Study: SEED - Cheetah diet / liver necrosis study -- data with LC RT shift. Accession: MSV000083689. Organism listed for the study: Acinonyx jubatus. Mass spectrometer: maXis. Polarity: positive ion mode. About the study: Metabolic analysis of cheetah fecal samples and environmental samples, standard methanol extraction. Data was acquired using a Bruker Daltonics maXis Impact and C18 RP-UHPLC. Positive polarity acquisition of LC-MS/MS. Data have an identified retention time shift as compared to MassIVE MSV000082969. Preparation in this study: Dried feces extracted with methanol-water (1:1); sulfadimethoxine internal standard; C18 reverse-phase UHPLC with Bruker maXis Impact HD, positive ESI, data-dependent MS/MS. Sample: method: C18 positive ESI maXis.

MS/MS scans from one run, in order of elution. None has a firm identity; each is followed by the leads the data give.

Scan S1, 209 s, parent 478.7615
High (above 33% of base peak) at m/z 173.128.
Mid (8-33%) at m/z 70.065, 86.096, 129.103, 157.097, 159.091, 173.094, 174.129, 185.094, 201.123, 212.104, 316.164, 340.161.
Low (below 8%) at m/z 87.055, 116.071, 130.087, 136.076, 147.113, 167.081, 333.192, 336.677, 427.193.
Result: Small ions: 116.071 C5H10NO2+, 87.055 C3H7N2O+, 86.096 C5H12N+, 70.065 C4H8N+.

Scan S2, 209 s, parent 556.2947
High (above 33% of base peak) at m/z 213.124 [C10H17N2O3+].
Mid (8-33%) at m/z 70.064 [C4H8N+], 115.086 [C5H11N2O+], 116.071 [C5H10NO2+], 120.082, 129.102 [C6H13N2O+], 143.080 [C6H11N2O2+], 155.081 [C7H11N2O2+], 173.093 [C7H13N2O3+], 209.094, 213.089, 214.127, 227.104, 230.122 [C8H16N5O3+], 231.114, 321.127 [C12H21N2O8+], 326.172 [C15H24N3O5+].
Low (below 8%) at m/z 72.081 [C4H10N+], 136.076 [C8H10NO+], 171.075 [C7H11N2O3+], 199.106, 245.112 [C10H17N2O5+].
Result: Likely formula C25H41N5O9 ([M+H]+, ion C25H42N5O9+). This scan alone may not settle the call. Confidence 0.92.
Ranked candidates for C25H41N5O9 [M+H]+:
  CC(=O)NC(C(=O)NC(C(=O)NC(C(=O)N1CCCC1C(=O)N1CCCC1C(=O)O)C(C)C)C(C)O)C(C)O (in silico): 0.19
  other: 0.81

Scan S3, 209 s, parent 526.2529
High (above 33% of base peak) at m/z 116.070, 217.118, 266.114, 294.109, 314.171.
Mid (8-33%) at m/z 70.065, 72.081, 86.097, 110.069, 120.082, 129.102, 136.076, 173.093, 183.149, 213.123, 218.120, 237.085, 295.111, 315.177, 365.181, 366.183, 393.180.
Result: Small ions: 116.070 C5H10NO2+, 86.097 C5H12N+, 72.081 C4H10N+, 70.065 C4H8N+.

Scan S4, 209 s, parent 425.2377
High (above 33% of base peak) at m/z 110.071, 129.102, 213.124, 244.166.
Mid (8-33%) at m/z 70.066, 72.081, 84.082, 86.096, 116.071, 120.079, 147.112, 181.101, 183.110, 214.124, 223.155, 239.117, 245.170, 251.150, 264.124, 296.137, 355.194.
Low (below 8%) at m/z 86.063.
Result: The ion at 213.124 would be the monomer if this is a proton-bound dimer. Small ions: 116.071 C5H10NO2+, 86.096 C5H12N+, 84.082 C5H10N+, 72.081 C4H10N+, 70.066 C4H8N+.

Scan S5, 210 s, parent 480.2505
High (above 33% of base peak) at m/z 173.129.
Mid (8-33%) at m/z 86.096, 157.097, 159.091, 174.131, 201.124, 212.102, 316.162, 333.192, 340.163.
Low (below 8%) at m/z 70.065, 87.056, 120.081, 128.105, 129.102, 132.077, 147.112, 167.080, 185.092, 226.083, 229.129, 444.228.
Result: Small ions: 87.056 C3H7N2O+, 86.096 C5H12N+, 70.065 C4H8N+.

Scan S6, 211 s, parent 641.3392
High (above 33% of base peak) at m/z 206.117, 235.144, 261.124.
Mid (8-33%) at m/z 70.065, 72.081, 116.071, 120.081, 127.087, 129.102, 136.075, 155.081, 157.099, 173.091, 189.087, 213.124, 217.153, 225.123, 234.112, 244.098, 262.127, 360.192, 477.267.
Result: Small ions: 116.071 C5H10NO2+, 72.081 C4H10N+, 70.065 C4H8N+.

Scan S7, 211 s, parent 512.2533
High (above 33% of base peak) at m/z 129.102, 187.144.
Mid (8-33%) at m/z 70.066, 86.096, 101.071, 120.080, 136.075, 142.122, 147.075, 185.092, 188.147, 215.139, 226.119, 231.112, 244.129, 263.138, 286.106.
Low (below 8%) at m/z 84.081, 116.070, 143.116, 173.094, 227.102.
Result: Small ions: 147.075 C5H11N2O3+, 116.070 C5H10NO2+, 101.071 C4H9N2O+, 86.096 C5H12N+, 84.081 C5H10N+, 70.066 C4H8N+.

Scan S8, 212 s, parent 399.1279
High (above 33% of base peak) at m/z 399.128 [precursor].
Mid (8-33%) at m/z 86.097 [C5H12N+], 116.071 [C5H10NO2+], 120.081 [C8H10N+], 129.102 [C6H13N2O+], 136.075 [C8H10NO+], 147.114, 148.112 [C10H14N+], 243.087, 244.092, 279.084, 356.121 [C16H19N3NaO5+ (HNCO lost)], 377.144.
Low (below 8%) at m/z 70.064 [C4H8N+], 72.081 [C4H10N+], 84.081 [C5H10N+], 102.054 [C4H8NO2+], 110.071 [C5H8N3+], 130.088, 198.064, 281.037, 349.084.
Result: [M+Na]+ of C17H20N4O6; best candidate, uncertain: Riboflavin, Cc1cc2nc3c(=O)[nH]c(=O)nc-3n(CC(O)C(O)C(O)CO)c2cc1C. This ion alone may not settle the call. Confidence 0.59.

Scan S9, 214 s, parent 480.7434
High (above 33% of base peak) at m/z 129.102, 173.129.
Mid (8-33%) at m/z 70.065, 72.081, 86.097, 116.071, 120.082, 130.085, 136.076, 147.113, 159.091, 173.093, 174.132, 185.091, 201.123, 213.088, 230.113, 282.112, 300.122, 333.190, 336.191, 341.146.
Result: Small ions: 116.071 C5H10NO2+, 86.097 C5H12N+, 72.081 C4H10N+, 70.065 C4H8N+.

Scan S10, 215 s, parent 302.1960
High (above 33% of base peak) at m/z 81.070 [C6H9+], 99.080 [C6H11O+], 302.197 [precursor].
Mid (8-33%) at m/z 84.081 [C5H10N+], 85.028 [C4H5O2+], 86.097 [C5H12N+], 120.079 [C8H10N+], 121.067, 144.102 [C7H14NO2+], 145.049 [C6H9O4+], 243.125 [C12H19O5+ (C3H9N lost)].
Low (below 8%) at m/z 70.064 [C4H8N+], 82.071, 84.042, 100.083, 110.070, 117.033 [C8H5O+], 132.083, 147.113, 159.098, 170.059, 241.038.
Result: Ion formula probably C15H28NO5+. Confidence 0.87.

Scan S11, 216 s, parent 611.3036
High (above 33% of base peak) at m/z 136.075 [C8H10NO+], 143.081 [C6H11N2O2+], 171.076 [C7H11N2O3+], 173.091 [C7H13N2O3+], 242.148, 270.145 [C12H20N3O4+], 327.165, 442.230.
Mid (8-33%) at m/z 70.066 [C4H8N+], 72.080 [C4H10N+], 86.096 [C5H12N+], 116.070 [C5H10NO2+], 129.103 [C6H13N2O+], 143.117 [C7H15N2O+], 155.082 [C7H11N2O2+], 189.087, 223.106, 230.113 [C9H16N3O4+], 295.165, 299.137, 299.170, 443.233.
Result: Likely formula C27H42N6O10 ([M+H]+, ion C27H43N6O10+). This scan alone may not settle the call. Confidence 0.84.

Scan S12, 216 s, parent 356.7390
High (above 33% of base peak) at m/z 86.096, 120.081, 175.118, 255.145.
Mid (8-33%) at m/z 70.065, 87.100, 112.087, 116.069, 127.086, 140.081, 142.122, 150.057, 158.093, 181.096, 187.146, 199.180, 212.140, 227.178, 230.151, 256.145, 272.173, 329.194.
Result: Small ions: 116.069 C5H10NO2+, 86.096 C5H12N+, 70.065 C4H8N+.

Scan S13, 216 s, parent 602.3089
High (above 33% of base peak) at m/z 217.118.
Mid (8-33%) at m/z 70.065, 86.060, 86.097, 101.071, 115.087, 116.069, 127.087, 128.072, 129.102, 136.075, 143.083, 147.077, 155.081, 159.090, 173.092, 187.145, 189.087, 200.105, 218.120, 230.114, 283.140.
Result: Small ions: 116.069 C5H10NO2+, 115.087 C5H11N2O+, 101.071 C4H9N2O+, 86.097 C5H12N+, 86.060 C4H8NO+, 70.065 C4H8N+.

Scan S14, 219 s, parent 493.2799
High (above 33% of base peak) at m/z 265.086 [C17H13O3+], 493.280 [precursor].
Mid (8-33%) at m/z 70.065 [C4H8N+], 86.097 [C5H12N+], 116.069, 119.049 [C8H7O+], 129.103 [C6H13N2O+], 136.076 [C8H10NO+], 155.118 [C8H15N2O+], 229.204 [C11H25N4O+], 251.071 [C16H11O3+], 266.089, 279.134, 322.142 [C20H20NO3+], 450.239 [C26H32N3O4+ (C2H5N lost)], 464.255 [C27H34N3O4+ (CH3N lost)], 476.255 [C28H34N3O4+ (NH3 lost)].
Low (below 8%) at m/z 129.138 [C7H17N2+], 169.132 [C9H17N2O+], 214.191 [C11H24N3O+], 233.095 [C17H13O+], 419.198 [C25H27N2O4+ (C3H10N2 lost)].
Result: Tentatively O=C1C2c3cc(ccc3OC2c2ccc(O)cc2)C2CC(O)=NCCCN1CCCCNCCCN2 or a related isomer (C28H36N4O4, [M+H]+). This scan alone may not settle the call. Confidence 0.51.
Ranked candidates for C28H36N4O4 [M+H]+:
  O=C1C2c3cc(ccc3OC2c2ccc(O)cc2)C2CC(O)=NCCCN1CCCCNCCCN2: 0.31
  O=C1CC2NCCCNCCCCN(CCCN1)C(=O)C=Cc1ccc(O)c(c1)Oc1ccc2cc1: 0.11
  O=C1CC2NCCCNCCCCN(CCCN1)C(=O)C1c3c(cccc32)OC1c1ccc(O)cc1: 0.10
  O=C1CC2NCCCCNCCCN(CCCN1)C(=O)C1c3cc2ccc3OC1c1ccc(O)cc1: 0.05
  other: 0.43

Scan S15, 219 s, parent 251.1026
High (above 33% of base peak) at m/z 146.060 [C9H8NO+].
Mid (8-33%) at m/z 94.066 [C6H8N+ from *c1ccccc1N], 118.066 [C8H8N+], 120.043 [C7H6NO+ from *C(=O)c1ccccc1N], 120.081 [C8H10N+], 132.045 [C8H6NO+], 136.077 [C8H10NO+ from *CC(=O)c1ccccc1N], 150.054 [C8H8NO2+], 174.055 [C10H8NO2+ (C2H7NO2 lost)].
Low (below 8%) at m/z 103.052 [C3H7N2O2+], 114.036, 137.077, 147.061, 192.063 [C10H10NO3+ from *C(CC(=O)c1ccccc1N)C(=O)O], 235.130.
Result: [M+H]+ of C12H14N2O4, probably 2-acetamido-4-(2-aminophenyl)-4-oxobutanoic acid, CC(=O)NC(CC(=O)c1ccccc1N)C(=O)O. Confidence 0.83.
Ranked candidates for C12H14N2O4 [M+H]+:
  2-acetamido-4-(2-aminophenyl)-4-oxobutanoic acid, CC(=O)NC(CC(=O)c1ccccc1N)C(=O)O: 0.83
  other: 0.17

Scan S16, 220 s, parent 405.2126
High (above 33% of base peak) at m/z 188.070 [C11H10NO2+], 205.097 [C11H13N2O2+].
Mid (8-33%) at m/z 72.080 [C4H10N+], 128.106 [C7H14NO+], 146.060 [C9H8NO+], 159.092 [C10H11N2+], 173.128 [C8H17N2O2+], 189.074, 306.145 [C15H20N3O4+ (C5H9NO lost)].
Low (below 8%) at m/z 74.060 [C3H8NO+], 86.096 [C5H12N+], 132.080 [C9H10N+], 138.091 [C8H12NO+], 201.122 [C9H17N2O3+], 206.100, 245.093, 288.134.
Result: [M+H]+ of C20H28N4O5; probably CC(C)C(N)C(=O)NC(C(=O)NC(Cc1c[nH]c2ccccc12)C(=O)O)C(C)O or a near isomer. Likely class: Polypeptides. Confidence 0.73.
Ranked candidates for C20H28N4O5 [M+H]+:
  CC(C)C(N)C(=O)NC(C(=O)NC(Cc1c[nH]c2ccccc12)C(=O)O)C(C)O: 0.73
  other: 0.27

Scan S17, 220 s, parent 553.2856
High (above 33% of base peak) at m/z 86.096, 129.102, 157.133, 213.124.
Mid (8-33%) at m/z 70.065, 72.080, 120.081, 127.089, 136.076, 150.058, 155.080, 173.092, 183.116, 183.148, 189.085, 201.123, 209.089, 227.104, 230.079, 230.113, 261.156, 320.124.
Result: Small ions: 86.096 C5H12N+, 72.080 C4H10N+, 70.065 C4H8N+.

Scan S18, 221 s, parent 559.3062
High (above 33% of base peak) at m/z 200.139 [C9H18N3O2+], 213.124 [C10H17N2O3+].
Mid (8-33%) at m/z 70.065 [C4H8N+], 86.097 [C5H12N+], 116.070 [C5H10NO2+], 120.082 [C8H10N+], 129.102 [C6H13N2O+], 136.076 [C8H10NO+], 143.081 [C6H11N2O2+], 143.118 [C7H15N2O+], 155.081 [C7H11N2O2+], 171.115 [C13H15+], 173.090, 181.095, 209.092 [C10H13N2O3+], 214.127, 225.124 [C11H17N2O3+], 227.102, 228.135 [C10H18N3O3+], 230.112 [C9H16N3O4+], 243.173 [C17H23O+], 263.138 [C14H19N2O3+].
Result: Likely formula C24H42N6O9 ([M+H]+, ion C24H43N6O9+). This scan alone may not settle the call. Confidence 0.85.

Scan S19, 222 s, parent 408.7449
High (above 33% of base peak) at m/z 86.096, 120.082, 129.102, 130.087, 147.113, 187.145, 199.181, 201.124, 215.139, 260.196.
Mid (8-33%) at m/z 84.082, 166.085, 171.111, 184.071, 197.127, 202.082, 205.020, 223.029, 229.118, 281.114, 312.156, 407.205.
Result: Small ions: 86.096 C5H12N+, 84.082 C5H10N+.

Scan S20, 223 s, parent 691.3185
High (above 33% of base peak) at m/z 120.081 [C8H10N+], 175.087 [C10H11N2O+], 309.124.
Mid (8-33%) at m/z 86.096 [C5H12N+], 132.103 [C6H14NO2+], 136.075 [C8H10NO+], 155.081 [C7H11N2O2+], 162.056 [C9H8NO2+], 173.092 [C7H13N2O3+], 189.086 [C7H13N2O4+], 194.083, 219.134 [C9H19N2O4+], 222.076 [C11H12NO4+], 242.151, 249.088, 264.103 [C17H14NO2+], 283.143, 292.097, 310.128, 396.156, 527.250.
Low (below 8%) at m/z 129.102 [C6H13N2O+].
Result: Ion formula probably C33H47N4O12+. This scan alone may not settle the call. Confidence 0.69.

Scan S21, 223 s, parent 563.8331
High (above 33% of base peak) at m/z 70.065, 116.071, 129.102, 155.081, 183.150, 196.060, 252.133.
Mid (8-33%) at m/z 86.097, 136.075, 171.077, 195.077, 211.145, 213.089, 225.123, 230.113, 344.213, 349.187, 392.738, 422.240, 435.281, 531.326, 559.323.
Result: Small ions: 116.071 C5H10NO2+, 86.097 C5H12N+, 70.065 C4H8N+.

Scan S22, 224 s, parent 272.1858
High (above 33% of base peak) at m/z 85.028 [C4H5O2+].
Mid (8-33%) at m/z 83.085 [C6H11+], 144.104, 213.110 [C11H17O4+ (C3H9N lost)], 272.186 [precursor].
Low (below 8%) at m/z 86.033.
Result: Ion formula probably C14H26NO4+. Confidence 0.80.
